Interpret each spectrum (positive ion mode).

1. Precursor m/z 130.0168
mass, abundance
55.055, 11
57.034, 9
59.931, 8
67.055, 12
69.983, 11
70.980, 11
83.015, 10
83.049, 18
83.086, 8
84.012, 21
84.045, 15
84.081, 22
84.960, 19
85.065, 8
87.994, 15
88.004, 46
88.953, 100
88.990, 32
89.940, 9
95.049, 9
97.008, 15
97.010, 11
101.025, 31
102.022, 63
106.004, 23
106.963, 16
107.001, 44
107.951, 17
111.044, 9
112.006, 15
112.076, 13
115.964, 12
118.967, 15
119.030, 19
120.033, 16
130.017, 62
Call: Precursor loses H2O to 112.006, CO to 102.022, C2H7N to 84.960, CH2O2 to 84.012. By mass alone: 95.049 C6H7O+, 83.049 C5H7O+, 67.055 C5H7+, 57.034 C3H5O+. No formula scored well. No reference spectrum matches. Retention time: 13 s.

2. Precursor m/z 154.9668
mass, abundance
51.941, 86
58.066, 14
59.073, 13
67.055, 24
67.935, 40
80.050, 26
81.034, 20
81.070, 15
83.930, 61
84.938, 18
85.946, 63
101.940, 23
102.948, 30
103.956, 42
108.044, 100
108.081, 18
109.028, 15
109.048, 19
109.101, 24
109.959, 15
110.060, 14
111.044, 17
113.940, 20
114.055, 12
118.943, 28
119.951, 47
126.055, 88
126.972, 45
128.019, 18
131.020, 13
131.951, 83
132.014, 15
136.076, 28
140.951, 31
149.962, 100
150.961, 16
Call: Likely inorganic or metal-containing ion. Estimated probability 0.80. Retention time: 13 s.

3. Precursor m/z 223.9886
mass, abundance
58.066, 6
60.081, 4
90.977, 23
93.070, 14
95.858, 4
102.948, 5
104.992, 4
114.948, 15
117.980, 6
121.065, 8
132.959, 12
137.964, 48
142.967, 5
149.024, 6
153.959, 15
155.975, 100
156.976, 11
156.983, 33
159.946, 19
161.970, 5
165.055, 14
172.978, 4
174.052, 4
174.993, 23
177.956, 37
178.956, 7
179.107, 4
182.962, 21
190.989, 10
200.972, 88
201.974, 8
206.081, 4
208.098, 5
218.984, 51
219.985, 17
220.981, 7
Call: Likely inorganic or metal-containing ion. Estimated probability 0.80. Retention time: 13 s.

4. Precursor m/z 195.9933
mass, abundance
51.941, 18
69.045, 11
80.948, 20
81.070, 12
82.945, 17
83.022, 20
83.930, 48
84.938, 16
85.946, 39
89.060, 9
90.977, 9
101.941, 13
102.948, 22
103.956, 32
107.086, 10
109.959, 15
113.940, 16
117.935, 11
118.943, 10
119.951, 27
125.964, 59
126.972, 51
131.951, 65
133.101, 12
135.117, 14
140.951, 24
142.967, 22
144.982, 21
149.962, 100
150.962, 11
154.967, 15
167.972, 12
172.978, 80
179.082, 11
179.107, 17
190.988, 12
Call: Likely inorganic or metal-containing ion. Estimated probability 0.80. Retention time: 14 s.

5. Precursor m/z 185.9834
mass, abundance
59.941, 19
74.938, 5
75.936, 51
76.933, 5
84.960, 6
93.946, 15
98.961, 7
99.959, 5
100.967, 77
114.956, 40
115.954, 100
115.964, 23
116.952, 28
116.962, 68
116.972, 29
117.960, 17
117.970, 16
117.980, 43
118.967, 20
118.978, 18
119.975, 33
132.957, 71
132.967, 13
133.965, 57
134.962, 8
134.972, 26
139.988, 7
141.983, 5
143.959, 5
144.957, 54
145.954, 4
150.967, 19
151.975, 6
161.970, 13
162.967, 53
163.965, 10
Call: Likely inorganic or metal-containing ion. Estimated probability 0.80. Retention time: 14 s.

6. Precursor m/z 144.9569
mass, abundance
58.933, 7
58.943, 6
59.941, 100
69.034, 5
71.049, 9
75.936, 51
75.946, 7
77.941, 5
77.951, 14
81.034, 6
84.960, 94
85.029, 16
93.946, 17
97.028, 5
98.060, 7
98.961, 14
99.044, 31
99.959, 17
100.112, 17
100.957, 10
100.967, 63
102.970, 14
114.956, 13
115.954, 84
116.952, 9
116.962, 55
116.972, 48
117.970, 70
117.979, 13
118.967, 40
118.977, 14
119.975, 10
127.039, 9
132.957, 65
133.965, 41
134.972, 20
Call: Likely inorganic or metal-containing ion. Estimated probability 0.80. Retention time: 14 s.

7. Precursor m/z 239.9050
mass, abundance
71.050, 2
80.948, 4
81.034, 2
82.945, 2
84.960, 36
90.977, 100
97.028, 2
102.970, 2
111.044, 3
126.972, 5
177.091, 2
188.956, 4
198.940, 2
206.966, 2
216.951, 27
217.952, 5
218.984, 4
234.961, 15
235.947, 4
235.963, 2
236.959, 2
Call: Likely inorganic or metal-containing ion. Estimated probability 0.80. Retention time: 14 s.

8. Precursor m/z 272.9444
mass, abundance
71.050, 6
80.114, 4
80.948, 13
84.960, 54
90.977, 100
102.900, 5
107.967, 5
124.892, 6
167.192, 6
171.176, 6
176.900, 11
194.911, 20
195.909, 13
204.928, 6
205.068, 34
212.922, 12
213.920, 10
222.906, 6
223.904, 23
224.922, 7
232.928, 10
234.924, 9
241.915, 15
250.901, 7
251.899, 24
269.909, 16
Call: Likely inorganic or metal-containing ion. Estimated probability 0.80. Retention time: 15 s.

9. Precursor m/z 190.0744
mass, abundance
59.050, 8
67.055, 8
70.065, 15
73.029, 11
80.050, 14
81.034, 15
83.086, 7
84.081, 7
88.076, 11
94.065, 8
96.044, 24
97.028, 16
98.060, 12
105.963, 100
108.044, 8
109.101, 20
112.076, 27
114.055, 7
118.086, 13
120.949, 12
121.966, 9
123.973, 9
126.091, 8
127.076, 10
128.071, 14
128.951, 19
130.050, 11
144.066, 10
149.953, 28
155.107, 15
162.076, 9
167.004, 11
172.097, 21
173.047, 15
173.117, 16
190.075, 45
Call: Precursor loses NH3 to 173.047. By mass alone: 155.107 C9H15O2+, 127.076 C7H11O2+, 126.091 C7H12NO+, 112.076 C6H10NO+, 98.060 C5H8NO+, 96.044 C5H6NO+, 94.065 C6H8N+, 88.076 C4H10NO+, 84.081 C5H10N+, 83.086 C6H11+, 81.034 C5H5O+, 80.050 C5H6N+, 70.065 C4H8N+, 67.055 C5H7+. No formula scored well. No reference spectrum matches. Retention time: 15 s.

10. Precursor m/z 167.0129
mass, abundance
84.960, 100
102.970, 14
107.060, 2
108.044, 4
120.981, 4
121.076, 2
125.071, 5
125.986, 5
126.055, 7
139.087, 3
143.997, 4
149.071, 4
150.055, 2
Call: Reads as calcium adduct ion (CaC5H7N2O2+). Estimated probability 0.65. Retention time: 17 s.

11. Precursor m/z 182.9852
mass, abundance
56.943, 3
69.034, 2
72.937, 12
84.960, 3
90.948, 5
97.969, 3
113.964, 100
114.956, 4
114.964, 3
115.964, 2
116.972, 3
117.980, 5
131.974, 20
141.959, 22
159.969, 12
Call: Likely inorganic or metal-containing ion. Estimated probability 0.80. Retention time: 17 s.

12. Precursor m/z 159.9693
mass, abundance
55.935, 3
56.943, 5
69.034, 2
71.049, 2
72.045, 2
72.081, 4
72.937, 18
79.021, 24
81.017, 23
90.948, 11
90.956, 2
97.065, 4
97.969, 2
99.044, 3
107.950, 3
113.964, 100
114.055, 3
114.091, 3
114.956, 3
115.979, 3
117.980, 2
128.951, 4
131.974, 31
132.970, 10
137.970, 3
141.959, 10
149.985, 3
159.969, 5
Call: Likely inorganic or metal-containing ion. Estimated probability 0.80. Retention time: 19 s.

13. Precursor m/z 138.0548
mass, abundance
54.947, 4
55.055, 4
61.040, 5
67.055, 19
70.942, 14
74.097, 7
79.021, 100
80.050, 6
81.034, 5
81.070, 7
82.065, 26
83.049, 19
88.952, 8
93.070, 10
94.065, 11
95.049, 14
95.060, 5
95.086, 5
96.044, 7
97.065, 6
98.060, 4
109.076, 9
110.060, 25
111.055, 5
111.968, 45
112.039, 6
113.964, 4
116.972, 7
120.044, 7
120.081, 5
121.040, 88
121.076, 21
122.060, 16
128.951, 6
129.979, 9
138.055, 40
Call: Ion formula probably C7H8NO2+. This scan alone may not settle the call. Much of the strong signal is not assigned to this ion. Retention time: 19 s.

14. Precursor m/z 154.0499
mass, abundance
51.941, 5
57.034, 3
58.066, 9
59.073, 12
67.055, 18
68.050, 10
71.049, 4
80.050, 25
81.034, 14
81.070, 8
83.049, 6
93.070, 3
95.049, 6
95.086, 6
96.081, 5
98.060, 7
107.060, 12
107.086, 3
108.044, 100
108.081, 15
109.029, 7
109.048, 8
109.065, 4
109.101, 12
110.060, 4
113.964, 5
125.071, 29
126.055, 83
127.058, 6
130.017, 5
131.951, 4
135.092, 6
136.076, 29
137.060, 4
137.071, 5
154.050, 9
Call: Ion C7H8NO3+, likely [M+H]+ of C7H7NO3; structure open. Estimated probability 0.81. Retention time: 19 s.
Peak assignments: 67.055 C5H7+ (loss of C2HNO3) | 68.050 C4H6N+ (loss of C3H2O3) | 80.050 C5H6N+ (loss of C2H2O3) | 81.034 C5H5O+ (loss of C2H3NO2) | 83.049 C5H7O+ (loss of C2HNO2) | 95.049 C6H7O+ (loss of CHNO2) | 98.060 C5H8NO+ (loss of C2O2) | 108.044 C6H6NO+ (loss of CH2O2) | 109.029 C6H5O2+ (loss of CH3NO) | 110.060 C6H8NO+ (loss of CO2) | 126.055 C6H8NO2+ (loss of CO) | 154.050 precursor

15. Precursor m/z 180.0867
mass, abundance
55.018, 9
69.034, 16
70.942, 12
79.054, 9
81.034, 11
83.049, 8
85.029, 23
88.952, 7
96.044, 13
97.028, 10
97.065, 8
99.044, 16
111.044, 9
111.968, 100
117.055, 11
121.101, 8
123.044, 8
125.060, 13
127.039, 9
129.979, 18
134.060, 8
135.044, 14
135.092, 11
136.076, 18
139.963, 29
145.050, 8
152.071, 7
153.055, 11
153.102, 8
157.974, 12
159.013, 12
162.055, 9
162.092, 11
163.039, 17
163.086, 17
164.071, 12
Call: Ion formula probably C6H14NO5+. Much of the strong signal is not assigned to this ion. Retention time: 20 s.

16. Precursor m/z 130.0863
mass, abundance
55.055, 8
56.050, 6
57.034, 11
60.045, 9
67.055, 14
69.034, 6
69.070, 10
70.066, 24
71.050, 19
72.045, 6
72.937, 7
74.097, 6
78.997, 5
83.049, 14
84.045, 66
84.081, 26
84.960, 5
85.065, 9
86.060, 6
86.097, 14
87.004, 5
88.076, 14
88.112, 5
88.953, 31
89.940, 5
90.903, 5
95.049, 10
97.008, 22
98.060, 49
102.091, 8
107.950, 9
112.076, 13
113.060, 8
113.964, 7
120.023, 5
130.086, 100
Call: Ion C6H12NO2+, likely [M+H]+ of C6H11NO2; structure open. Estimated probability 0.71. Retention time: 20 s.
Peak assignments: 55.055 C4H7+ (loss of C2H5NO2) | 56.050 C3H6N+ (loss of C3H6O2) | 57.034 C3H5O+ (loss of C3H7NO) | 60.045 C2H6NO+ (loss of C4H6O) | 67.055 C5H7+ (loss of CH5NO2) | 69.034 C4H5O+ (loss of C2H7NO) | 69.070 C5H9+ (loss of CH3NO2) | 70.066 C4H8N+ (loss of C2H4O2) | 71.050 C4H7O+ (loss of C2H5NO) | 72.045 C3H6NO+ (loss of C3H6O) | 74.097 C4H12N+ (loss of C2O2) | 83.049 C5H7O+ (loss of CH5NO) | 84.045 C4H6NO+ (loss of C2H6O) | 84.081 C5H10N+ (loss of CH2O2) | 85.065 C5H9O+ (loss of CH3NO) | 86.060 C4H8NO+ (loss of C2H4O) | 86.097 C5H12N+ (loss of CO2) | 88.076 C4H10NO+ (loss of C2H2O) | 95.049 C6H7O+ (loss of H2O + NH3) | 98.060 C5H8NO+ (loss of CH4O) | 102.091 C5H12NO+ (loss of CO) | 112.076 C6H10NO+ (loss of H2O) | 113.060 C6H9O2+ (loss of NH3) | 130.086 precursor

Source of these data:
Acquired on: Q Exactive
Method: pooled QC mix
Run type: pooled QC
